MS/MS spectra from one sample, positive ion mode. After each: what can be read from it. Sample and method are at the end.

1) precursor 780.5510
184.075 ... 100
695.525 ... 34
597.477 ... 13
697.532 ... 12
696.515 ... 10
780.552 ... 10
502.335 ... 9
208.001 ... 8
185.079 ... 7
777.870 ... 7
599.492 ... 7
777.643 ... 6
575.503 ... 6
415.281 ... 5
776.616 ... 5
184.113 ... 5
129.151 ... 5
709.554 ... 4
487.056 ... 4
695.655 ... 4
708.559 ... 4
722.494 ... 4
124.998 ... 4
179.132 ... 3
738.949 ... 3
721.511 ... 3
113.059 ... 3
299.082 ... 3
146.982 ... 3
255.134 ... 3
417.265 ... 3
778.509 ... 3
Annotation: C44H79NO8P+; most likely C44H78NO8P as [M+H]+. No structure assigned. Likely class: Glycerophospholipids. (p = 0.81). RT = 11.7 min.
Peak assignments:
780.552 C44H79NO8P+ (precursor)
709.554 C42H78O6P+ loss of C2HNO2
575.503 C37H67O4+
184.113 C13H14N+
184.075 C12H10NO+

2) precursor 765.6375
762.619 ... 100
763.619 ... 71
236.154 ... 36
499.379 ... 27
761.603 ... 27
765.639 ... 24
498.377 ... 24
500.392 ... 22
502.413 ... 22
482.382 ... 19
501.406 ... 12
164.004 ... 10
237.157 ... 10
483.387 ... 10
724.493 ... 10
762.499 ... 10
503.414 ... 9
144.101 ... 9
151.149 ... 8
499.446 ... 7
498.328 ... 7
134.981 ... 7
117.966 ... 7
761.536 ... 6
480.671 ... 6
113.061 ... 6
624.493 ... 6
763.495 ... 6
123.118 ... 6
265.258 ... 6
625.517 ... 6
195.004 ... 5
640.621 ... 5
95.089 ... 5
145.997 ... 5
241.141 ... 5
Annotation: By mass alone: 151.149 C11H19+, 123.118 C9H15+. RT = 11.9 min

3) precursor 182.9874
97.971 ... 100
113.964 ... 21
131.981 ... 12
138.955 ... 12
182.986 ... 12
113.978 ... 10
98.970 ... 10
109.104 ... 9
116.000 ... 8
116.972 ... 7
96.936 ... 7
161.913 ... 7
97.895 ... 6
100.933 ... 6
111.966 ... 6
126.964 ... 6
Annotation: Reads as inorganic or metal-containing ion. This scan alone may not settle the call. (p = 0.78). RT = 13.1 min

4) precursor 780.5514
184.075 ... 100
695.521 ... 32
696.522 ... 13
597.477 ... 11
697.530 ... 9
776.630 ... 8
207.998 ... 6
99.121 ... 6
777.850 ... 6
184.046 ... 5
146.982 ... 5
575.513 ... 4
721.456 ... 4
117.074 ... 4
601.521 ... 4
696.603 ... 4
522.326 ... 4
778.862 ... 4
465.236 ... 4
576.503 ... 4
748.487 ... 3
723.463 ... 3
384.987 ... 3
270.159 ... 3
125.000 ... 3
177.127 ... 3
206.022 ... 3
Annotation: Likely the lipid PC 36:5 (C44H78NO8P, [M+H]+). (p = 0.81). RT = 11.7 min.
Peak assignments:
575.513 C34H72O4P+
184.075 C12H10NO+

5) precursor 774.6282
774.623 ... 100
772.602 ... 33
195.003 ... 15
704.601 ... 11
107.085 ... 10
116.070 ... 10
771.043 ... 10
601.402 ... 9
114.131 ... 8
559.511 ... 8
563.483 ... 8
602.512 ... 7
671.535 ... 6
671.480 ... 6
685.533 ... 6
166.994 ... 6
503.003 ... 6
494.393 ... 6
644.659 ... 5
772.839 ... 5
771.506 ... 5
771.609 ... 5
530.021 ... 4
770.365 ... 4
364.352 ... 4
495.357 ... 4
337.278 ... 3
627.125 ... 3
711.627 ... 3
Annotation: By mass alone: 116.070 C5H10NO2+, 107.085 C8H11+. RT = 11.9 min

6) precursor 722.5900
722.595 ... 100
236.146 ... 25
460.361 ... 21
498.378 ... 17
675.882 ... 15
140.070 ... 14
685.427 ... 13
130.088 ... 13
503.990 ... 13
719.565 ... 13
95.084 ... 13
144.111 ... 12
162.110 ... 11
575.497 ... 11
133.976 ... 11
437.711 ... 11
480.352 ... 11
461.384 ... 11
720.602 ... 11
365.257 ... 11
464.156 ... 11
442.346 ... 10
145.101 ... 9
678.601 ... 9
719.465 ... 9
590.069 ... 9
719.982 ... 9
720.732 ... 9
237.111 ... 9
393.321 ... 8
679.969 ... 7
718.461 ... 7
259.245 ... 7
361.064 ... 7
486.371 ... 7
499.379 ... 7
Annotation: Ion formula probably C43H80NO7+. RT = 11.7 min

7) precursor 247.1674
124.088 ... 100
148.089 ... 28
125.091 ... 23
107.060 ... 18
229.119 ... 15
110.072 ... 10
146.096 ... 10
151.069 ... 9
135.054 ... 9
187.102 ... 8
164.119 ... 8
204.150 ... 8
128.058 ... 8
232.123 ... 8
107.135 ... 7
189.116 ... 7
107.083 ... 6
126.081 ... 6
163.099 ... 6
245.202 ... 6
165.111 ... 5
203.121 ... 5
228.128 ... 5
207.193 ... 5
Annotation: Ion formula probably C12H19N6+. This scan alone may not settle the call. RT = 12.3 min

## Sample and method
Instrument: maXis
Run details: run type: blank; method: reverse phase C18, ESI positive, maXis Q-TOF
Dataset: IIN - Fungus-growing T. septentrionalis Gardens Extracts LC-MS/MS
